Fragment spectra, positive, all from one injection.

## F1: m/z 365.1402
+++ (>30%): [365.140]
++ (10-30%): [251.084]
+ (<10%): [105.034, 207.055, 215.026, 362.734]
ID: Best ion formula, uncertain: C20H22NaO5+. A better scan would help confirm this. Elutes at 7.7 min.

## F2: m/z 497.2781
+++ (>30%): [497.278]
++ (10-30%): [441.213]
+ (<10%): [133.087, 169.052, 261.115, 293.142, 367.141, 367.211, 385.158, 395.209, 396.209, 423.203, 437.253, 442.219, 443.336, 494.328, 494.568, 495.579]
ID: Best ion formula, uncertain: C24H42NaO9+. A better scan would help confirm this. Elutes at 7.7 min.
Peak assignments: 133.087 C6H13O3+; 169.052 C8H9O4+; 261.115 C15H17O4+; 367.141 C16H24NaO8+; 423.203 C20H32NaO8+; 437.253 C22H38NaO7+; 441.213 C20H34NaO9+; 497.278 precursor

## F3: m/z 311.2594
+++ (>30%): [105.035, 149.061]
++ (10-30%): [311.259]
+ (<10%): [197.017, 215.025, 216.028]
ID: Formula candidates: C19H35O3+, score 0.61. Elutes at 7.7 min.

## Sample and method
Organism: Homo sapiens
Acquired on: maXis
Preparation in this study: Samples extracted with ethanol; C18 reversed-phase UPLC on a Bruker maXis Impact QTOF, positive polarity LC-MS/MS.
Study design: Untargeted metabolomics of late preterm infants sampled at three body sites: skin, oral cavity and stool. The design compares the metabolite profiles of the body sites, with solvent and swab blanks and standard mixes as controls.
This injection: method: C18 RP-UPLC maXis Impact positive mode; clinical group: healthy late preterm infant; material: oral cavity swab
